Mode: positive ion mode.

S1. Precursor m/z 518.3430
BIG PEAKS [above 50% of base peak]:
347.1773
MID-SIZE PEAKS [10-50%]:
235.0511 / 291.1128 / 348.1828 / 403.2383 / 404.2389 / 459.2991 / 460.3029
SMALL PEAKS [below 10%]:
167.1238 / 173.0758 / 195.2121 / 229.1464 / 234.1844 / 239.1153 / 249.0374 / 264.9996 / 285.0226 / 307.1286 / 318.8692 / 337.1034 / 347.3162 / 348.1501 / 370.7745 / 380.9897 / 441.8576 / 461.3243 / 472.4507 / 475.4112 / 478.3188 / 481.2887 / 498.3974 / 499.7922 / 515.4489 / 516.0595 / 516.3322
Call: Likely formula C30H45O4P ([M+NH4]+, ion C30H49NO4P+). (p = 0.70). RT = 359 s.
Chance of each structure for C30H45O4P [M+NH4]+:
- CC(=O)OP(Oc1ccc(C(C)(C)C)cc1C(C)(C)C)Oc1ccc(C(C)(C)C)cc1C(C)(C)C (in silico): 19%
- other: 81%
Fragment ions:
- 234.1844 C15H24NO+
- 291.1128 C16H20O3P+
- 347.1773 C20H28O3P+
- 403.2383 C24H36O3P+
- 459.2991 C28H44O3P+ (loss of C2H5NO)

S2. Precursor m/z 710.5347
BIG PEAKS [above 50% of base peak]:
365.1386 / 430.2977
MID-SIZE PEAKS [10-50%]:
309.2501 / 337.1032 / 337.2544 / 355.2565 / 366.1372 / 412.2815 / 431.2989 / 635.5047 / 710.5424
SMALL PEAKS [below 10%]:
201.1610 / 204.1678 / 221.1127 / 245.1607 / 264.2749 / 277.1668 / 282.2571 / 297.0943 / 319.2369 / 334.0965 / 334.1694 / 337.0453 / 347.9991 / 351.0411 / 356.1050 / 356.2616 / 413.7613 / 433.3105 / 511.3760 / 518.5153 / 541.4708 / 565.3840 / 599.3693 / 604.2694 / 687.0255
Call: Tentative composition C44H72NO6+. (p = 0.55). RT = 378 s.
Fragment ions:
- 201.1610 C15H21+
- 365.1386 C22H21O5+
- 412.2815 C26H38NO3+
- 430.2977 C26H40NO4+
- 433.3105 C30H41O2+
- 511.3760 C33H51O4+
- 541.4708 C40H61+
- 565.3840 C36H53O5+
- 635.5047 C42H67O4+ (loss of C2H5NO2)

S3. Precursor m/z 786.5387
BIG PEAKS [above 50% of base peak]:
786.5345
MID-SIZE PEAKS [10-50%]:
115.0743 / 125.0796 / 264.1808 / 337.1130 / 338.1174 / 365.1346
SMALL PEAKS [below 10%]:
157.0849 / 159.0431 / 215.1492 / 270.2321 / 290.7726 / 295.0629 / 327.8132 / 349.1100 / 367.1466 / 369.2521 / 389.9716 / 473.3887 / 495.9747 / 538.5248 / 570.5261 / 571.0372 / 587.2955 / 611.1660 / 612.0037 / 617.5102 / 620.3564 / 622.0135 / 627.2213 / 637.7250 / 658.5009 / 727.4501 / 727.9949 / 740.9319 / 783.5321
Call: Tentative composition C46H77NO7P+. Another ion of the same compound would help confirm this. RT = 372 s

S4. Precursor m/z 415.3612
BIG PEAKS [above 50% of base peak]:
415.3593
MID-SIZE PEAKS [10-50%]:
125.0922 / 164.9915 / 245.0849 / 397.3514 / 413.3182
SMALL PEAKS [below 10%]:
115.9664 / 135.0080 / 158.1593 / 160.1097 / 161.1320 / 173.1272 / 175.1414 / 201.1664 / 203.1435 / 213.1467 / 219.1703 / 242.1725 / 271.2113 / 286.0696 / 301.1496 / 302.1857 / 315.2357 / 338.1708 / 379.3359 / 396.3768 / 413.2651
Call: Tentative composition C28H47O2+. A better scan would help confirm this. RT = 356 s

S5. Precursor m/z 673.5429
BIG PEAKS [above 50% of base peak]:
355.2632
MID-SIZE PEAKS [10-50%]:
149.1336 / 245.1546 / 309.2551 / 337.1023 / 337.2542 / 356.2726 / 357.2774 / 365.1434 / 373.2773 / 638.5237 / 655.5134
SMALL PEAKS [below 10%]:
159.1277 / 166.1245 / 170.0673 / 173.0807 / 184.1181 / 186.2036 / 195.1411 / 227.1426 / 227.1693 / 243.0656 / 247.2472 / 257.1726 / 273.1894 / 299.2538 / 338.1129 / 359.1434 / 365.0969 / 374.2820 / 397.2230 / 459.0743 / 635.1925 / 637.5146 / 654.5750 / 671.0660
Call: Tentative composition C42H73O6+. A better scan would help confirm this. (p = 0.89). RT = 369 s.
Fragment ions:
- 173.0807 C8H13O4+
- 227.1426 C16H19O+
- 243.0656 C14H11O4+
- 245.1546 C16H21O2+
- 257.1726 C14H25O4+
- 299.2538 C18H35O3+
- 309.2551 C23H33+
- 355.2632 C24H35O2+
- 357.2774 C24H37O2+
- 637.5146 C42H69O4+ (loss of 2 H2O)

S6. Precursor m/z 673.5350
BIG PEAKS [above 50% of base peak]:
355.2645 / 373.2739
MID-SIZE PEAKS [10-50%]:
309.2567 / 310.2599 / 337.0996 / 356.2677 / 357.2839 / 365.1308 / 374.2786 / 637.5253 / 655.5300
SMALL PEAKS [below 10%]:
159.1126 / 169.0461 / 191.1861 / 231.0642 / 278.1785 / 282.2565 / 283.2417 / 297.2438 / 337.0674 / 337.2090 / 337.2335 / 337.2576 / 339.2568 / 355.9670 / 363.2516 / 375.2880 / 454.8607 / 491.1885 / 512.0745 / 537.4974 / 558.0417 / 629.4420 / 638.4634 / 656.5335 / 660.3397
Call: Likely formula C42H72O6 ([M+H]+, ion C42H73O6+). Likely class: Steroids and steroid derivatives. A better scan would help confirm this. (p = 0.88). RT = 370 s.
Fragment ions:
- 231.0642 C13H11O4+
- 283.2417 C21H31+
- 297.2438 C18H33O3+
- 309.2567 C23H33+
- 337.2335 C20H33O4+
- 337.2576 C17H37O6+
- 355.2645 C24H35O2+
- 363.2516 C22H35O4+
- 373.2739 C24H37O3+
- 375.2880 C24H39O3+
- 537.4974 C38H65O+
- 655.5300 C42H71O5+ (loss of H2O)

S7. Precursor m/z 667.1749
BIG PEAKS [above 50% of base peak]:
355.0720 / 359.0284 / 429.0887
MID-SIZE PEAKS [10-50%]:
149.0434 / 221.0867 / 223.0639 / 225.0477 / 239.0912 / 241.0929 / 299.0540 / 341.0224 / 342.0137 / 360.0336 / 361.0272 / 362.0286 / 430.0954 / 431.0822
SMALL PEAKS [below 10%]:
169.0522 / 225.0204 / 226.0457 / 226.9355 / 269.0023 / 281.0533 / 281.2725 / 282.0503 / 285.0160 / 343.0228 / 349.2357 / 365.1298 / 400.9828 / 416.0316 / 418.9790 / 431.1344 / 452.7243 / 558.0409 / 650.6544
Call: Reads as siloxane background ion. (p = 0.95). RT = 364 s

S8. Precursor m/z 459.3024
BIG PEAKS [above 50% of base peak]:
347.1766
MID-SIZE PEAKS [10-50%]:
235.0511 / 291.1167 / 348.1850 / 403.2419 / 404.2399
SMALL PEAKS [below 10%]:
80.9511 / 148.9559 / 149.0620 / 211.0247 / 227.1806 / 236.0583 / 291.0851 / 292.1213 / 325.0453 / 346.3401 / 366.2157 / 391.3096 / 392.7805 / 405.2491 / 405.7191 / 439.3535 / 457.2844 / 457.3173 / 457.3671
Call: Likely formula C28H43O3P ([M+H]+, ion C28H44O3P+). Likely class: Benzene and substituted derivatives. (p = 0.87). RT = 359 s.
Chance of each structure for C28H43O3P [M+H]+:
- bis(2,4-ditert-butylphenyl) hydrogen phosphite, CC(C)(C)c1ccc(OP(O)Oc2ccc(C(C)(C)C)cc2C(C)(C)C)c(C(C)(C)C)c1: 49%
- bis(3,5-ditert-butylphenyl) hydrogen phosphite, CC(C)(C)c1cc(OP(O)Oc2cc(C(C)(C)C)cc(C(C)(C)C)c2)cc(C(C)(C)C)c1: 3%
- bis(3,4-ditert-butylphenyl) hydrogen phosphite, CC(C)(C)c1ccc(OP(O)Oc2ccc(C(C)(C)C)c(C(C)(C)C)c2)cc1C(C)(C)C: 3%
- other: 45%
Fragment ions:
- 347.1766 C20H28O3P+
- 403.2419 C24H36O3P+ (loss of C4H8)

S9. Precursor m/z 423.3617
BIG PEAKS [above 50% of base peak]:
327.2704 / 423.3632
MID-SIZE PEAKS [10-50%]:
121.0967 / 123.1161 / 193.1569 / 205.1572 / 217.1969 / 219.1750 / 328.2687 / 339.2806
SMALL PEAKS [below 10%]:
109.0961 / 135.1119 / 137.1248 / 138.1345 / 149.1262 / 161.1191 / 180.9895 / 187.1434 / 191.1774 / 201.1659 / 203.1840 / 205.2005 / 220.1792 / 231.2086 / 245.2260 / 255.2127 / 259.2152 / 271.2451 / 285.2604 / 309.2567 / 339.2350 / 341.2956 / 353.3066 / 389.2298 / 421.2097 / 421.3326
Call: Ion formula C30H47O+; adduct and structure open. A better scan would help confirm this. RT = 359 s

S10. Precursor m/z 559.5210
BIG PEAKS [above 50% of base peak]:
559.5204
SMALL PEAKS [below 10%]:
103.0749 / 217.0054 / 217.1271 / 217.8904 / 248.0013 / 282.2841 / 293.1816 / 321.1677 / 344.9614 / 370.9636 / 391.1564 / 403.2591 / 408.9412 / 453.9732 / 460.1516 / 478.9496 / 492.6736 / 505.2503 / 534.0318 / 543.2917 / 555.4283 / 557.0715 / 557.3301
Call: Tentative composition C34H68N2NaO2+. Another ion of the same compound would help confirm this. RT = 359 s

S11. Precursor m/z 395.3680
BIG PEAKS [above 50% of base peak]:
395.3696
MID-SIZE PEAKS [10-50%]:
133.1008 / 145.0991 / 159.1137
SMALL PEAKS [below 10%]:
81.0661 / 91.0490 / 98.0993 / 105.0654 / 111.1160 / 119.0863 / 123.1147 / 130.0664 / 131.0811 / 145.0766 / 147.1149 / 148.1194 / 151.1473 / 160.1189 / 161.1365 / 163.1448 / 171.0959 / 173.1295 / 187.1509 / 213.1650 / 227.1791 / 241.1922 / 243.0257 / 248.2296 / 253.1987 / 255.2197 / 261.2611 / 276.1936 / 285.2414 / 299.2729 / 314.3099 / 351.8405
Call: Tentative composition C29H47+. RT = 359 s

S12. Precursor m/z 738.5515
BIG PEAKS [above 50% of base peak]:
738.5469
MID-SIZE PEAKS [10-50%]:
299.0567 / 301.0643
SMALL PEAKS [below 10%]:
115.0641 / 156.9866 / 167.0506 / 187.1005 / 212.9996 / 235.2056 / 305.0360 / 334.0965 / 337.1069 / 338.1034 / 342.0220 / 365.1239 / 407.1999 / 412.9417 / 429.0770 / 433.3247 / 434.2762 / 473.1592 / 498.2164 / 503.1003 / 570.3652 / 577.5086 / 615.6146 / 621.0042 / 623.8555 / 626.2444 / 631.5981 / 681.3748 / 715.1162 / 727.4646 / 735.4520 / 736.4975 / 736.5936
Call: Ion formula C40H77NNaO9+; adduct and structure open. Another ion of the same compound would help confirm this. RT = 379 s

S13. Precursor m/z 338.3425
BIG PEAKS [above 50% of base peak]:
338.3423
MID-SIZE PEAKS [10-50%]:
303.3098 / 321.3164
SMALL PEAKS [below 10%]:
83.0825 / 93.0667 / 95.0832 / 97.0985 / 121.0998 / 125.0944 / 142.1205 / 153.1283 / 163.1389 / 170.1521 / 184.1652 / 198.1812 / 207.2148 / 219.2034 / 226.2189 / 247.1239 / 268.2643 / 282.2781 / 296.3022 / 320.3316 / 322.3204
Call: A weak lead: FA 22:1 amide, C22H43NO, [M+H]+. RT = 357 s

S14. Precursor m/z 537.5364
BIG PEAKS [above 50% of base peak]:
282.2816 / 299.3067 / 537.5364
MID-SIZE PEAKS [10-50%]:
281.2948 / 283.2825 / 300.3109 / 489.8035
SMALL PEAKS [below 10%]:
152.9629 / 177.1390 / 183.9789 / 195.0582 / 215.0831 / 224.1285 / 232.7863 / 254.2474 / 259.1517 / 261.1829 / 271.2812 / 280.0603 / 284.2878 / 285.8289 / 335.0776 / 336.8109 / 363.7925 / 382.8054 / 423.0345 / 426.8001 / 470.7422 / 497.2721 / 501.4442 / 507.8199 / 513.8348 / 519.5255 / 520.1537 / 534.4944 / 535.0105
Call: Tentative composition C34H69N2O2+. A better scan would help confirm this. RT = 357 s

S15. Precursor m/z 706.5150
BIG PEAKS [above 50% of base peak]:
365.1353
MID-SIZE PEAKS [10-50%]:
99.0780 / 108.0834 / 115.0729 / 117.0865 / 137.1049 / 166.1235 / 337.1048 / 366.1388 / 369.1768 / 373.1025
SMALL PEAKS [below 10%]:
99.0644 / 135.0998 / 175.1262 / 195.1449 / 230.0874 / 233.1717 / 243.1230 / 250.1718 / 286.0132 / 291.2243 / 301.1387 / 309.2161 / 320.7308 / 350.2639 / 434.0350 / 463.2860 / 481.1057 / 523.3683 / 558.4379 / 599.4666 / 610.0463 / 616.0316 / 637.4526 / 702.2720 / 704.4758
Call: Fragments with one fitting formula: 166.1235 C10H16NO+, 135.0998 C6H15O3+, 99.0644 C3H7N4+. RT = 355 s

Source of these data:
Organism or sample type: Homo sapiens
Instrument: maXis
Material: feces
Clinical group: healthy
Data set: DrugMetabolism
